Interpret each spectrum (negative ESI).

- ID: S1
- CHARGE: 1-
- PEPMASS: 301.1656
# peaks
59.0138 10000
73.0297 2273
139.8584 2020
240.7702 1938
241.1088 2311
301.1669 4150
Ion formula probably C15H25O6-. The spectrum may be mixed. RT 906 s. Energy setting: 30.
Assigned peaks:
- 301.1669 = C15H25O6- precursor
- 241.1088 = C12H17O5- loss of C3H8O
- 73.0297 = C3H5O2-
- 59.0138 = C2H3O2-

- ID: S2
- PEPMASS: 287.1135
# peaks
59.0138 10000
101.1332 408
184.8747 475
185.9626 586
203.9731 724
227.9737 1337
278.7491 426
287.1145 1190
Ion formula probably C13H19O7-. The spectrum may be mixed. RT 906 s. Energy setting: 30.
Assigned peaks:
- 287.1145 = C13H19O7- precursor
- 59.0138 = C2H3O2-

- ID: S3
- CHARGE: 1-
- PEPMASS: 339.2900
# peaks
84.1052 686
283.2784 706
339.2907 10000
The ion is C21H39O3-. This scan alone may not settle the call. The spectrum may be mixed. RT 907 s. Energy setting: 30.

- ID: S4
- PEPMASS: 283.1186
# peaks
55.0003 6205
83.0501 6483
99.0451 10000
Ion formula probably C14H19O6-. The spectrum may be mixed. RT 907 s. Energy setting: 30.
Assigned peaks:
- 99.0451 = C5H7O2- loss of C9H12O4
- 83.0501 = C5H7O-

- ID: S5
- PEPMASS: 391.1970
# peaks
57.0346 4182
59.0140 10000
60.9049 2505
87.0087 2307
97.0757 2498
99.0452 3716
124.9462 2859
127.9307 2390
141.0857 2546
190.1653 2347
The ion is C18H31O9-. This scan alone may not settle the call. The spectrum may be mixed. RT 907 s. Energy setting: 30.
Assigned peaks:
- 99.0452 = C5H7O2-
- 87.0087 = C3H3O3-
- 59.0140 = C2H3O2-
- 57.0346 = C3H5O-

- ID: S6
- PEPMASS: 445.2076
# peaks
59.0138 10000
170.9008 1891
Ion formula probably C21H33O10-. This scan alone may not settle the call. The spectrum may be mixed. RT 907 s. Energy setting: 30.
Assigned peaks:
- 59.0138 = C2H3O2-

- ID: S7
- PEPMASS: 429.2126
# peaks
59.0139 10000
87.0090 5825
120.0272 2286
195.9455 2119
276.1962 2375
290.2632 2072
Ion formula probably C21H33O9-. This scan alone may not settle the call. The spectrum may be mixed. RT 907 s. Energy setting: 30.
Assigned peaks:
- 87.0090 = C3H3O3-
- 59.0139 = C2H3O2-

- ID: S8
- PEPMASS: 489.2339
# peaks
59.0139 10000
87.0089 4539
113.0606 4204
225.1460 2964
Ion formula probably C23H37O11-. This ion alone may not settle the call. The spectrum may be mixed. RT 907 s. Energy setting: 30.
Assigned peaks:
- 113.0606 = C6H9O2-
- 87.0089 = C3H3O3-
- 59.0139 = C2H3O2-

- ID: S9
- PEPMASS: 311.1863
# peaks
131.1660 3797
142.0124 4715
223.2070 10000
Ion formula probably C17H27O5-. The spectrum may be mixed. RT 907 s. Energy setting: 30.
Assigned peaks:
- 223.2070 = C15H27O- loss of C2O4

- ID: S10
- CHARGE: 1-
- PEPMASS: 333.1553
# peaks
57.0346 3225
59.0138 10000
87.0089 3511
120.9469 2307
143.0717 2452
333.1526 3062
The ion is C15H25O8-. This scan alone may not settle the call. RT 908 s. Energy setting: 30.
Assigned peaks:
- 333.1526 = C15H25O8- precursor
- 143.0717 = C7H11O3- loss of C8H14O5
- 87.0089 = C3H3O3-
- 59.0138 = C2H3O2-
- 57.0346 = C3H5O-

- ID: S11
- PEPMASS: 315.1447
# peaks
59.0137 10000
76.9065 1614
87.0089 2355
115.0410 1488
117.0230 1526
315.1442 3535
Ion formula probably C15H23O7-. The spectrum may be mixed. RT 908 s. Energy setting: 30.
Assigned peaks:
- 315.1442 = C15H23O7- precursor
- 115.0410 = C5H7O3-
- 87.0089 = C3H3O3-
- 59.0137 = C2H3O2-

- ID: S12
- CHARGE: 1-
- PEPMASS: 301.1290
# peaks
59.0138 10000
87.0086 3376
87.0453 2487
Ion formula probably C14H21O7-. The spectrum may be mixed. RT 908 s. Energy setting: 30.
Assigned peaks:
- 87.0453 = C4H7O2-
- 87.0086 = C3H3O3-
- 59.0138 = C2H3O2-

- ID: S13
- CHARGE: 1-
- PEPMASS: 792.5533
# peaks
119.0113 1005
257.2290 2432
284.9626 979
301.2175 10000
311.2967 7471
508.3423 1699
The ion is C45H79NO8P-. RT 908 s. Energy setting: 30.

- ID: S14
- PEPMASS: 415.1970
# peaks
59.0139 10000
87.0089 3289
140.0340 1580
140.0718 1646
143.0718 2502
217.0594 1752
Ion formula probably C20H31O9-. The spectrum may be mixed. RT 908 s. Energy setting: 30.
Assigned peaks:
- 143.0718 = C7H11O3-
- 87.0089 = C3H3O3-
- 59.0139 = C2H3O2-

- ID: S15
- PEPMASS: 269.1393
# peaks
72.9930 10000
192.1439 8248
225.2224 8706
Ion formula probably C14H21O5-. The spectrum may be mixed. RT 908 s. Energy setting: 30.

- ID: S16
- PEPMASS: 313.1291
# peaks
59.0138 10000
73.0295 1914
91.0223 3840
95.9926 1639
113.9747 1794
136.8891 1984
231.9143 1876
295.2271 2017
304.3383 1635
Ion formula probably C15H21O7-. This scan alone may not settle the call. The spectrum may be mixed. RT 909 s. Energy setting: 30.

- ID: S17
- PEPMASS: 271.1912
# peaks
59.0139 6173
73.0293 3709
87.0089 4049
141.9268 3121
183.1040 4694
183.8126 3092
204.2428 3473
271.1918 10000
Ion formula probably C15H27O4-. The spectrum may be mixed. RT 909 s. Energy setting: 30.

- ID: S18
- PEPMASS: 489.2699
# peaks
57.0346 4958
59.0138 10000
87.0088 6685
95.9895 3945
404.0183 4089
Ion formula probably C24H41O10-. This ion alone may not settle the call. The spectrum may be mixed. RT 909 s. Energy setting: 30.
Assigned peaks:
- 87.0088 = C3H3O3-
- 59.0138 = C2H3O2-
- 57.0346 = C3H5O-

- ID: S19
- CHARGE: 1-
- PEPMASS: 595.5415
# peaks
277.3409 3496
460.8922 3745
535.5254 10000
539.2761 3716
The ion is C36H71N2O4-. This scan alone may not settle the call. Much of the strong signal is not assigned to this ion. RT 909 s. Energy setting: 30.

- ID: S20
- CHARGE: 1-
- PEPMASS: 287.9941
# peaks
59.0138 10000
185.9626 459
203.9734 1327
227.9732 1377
Mass differences fit C2H4O2 to 227.9732. Tentative formulas, best first: C8H8N3O5P2- (score 0.64, explains 83%); C6H11NO8PS- (score 0.16, explains 83%). If right, neutral C8H9N3O5P2, [M-H]-. If C8H8N3O5P2-: main product ions: 227.9732 C6H4N3O3P2-, 203.9734 C4H4N3O3P2-, 59.0138 C2H3O2-. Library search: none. RT 909 s. Energy setting: 30.

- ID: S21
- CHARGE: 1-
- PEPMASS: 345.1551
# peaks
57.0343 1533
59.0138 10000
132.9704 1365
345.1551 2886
Ion formula probably C16H25O8-. RT 909 s. Energy setting: 30.
Assigned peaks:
- 345.1551 = C16H25O8- precursor
- 59.0138 = C2H3O2-
- 57.0343 = C3H5O-

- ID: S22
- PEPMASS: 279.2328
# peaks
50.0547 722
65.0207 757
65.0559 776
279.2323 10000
The ion is C18H31O2-. May be an in-source fragment. RT 909 s. Energy setting: 30.

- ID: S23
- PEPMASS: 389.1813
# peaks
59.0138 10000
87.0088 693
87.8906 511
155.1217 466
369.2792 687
Ion formula probably C18H29O9-. The spectrum may be mixed. RT 909 s. Energy setting: 30.
Assigned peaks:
- 87.0088 = C3H3O3-
- 59.0138 = C2H3O2-

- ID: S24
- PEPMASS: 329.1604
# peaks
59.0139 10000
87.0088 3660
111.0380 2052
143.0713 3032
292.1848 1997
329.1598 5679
Ion formula probably C16H25O7-. The spectrum may be mixed. RT 909 s. Energy setting: 30.
Assigned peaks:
- 329.1598 = C16H25O7- precursor
- 143.0713 = C7H11O3- loss of C9H14O4
- 87.0088 = C3H3O3-
- 59.0139 = C2H3O2-

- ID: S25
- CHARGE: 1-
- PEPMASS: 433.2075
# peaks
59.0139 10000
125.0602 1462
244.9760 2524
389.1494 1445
Ion formula probably C20H33O10-. RT 909 s. Energy setting: 30.
Assigned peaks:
- 125.0602 = C7H9O2-
- 59.0139 = C2H3O2-

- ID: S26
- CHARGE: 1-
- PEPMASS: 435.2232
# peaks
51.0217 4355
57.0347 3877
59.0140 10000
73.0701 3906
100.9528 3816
Ion formula probably C20H35O10-. This scan alone may not settle the call. RT 909 s. Energy setting: 30.
Assigned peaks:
- 59.0140 = C2H3O2-
- 57.0347 = C3H5O-

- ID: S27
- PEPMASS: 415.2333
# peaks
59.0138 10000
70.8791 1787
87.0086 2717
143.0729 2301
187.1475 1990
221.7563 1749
Ion formula probably C21H35O8-. This scan alone may not settle the call. The spectrum may be mixed. RT 910 s. Energy setting: 30.
Assigned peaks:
- 87.0086 = C3H3O3-
- 59.0138 = C2H3O2-

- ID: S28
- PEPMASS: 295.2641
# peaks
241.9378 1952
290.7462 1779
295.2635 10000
Ion formula probably C19H35O2-. This scan alone may not settle the call. The spectrum may be mixed. RT 910 s. Energy setting: 30.

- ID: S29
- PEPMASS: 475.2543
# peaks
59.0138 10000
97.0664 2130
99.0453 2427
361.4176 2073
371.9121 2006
The ion is C23H39O10-. This scan alone may not settle the call. RT 910 s. Energy setting: 30.
Assigned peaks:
- 99.0453 = C5H7O2-
- 97.0664 = C6H9O-
- 59.0138 = C2H3O2-

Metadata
Sample origin: Caenorhabditis elegans
Acquired on: Thermo Orbitrap ID-X Tribrid
Medium: NGM plates with OP50, 51 mM NaCl
Time: day 1 adult
Method: negative mode lipidomics, C18
Material: whole worms (day 1 adults)
Genotype: wild type
This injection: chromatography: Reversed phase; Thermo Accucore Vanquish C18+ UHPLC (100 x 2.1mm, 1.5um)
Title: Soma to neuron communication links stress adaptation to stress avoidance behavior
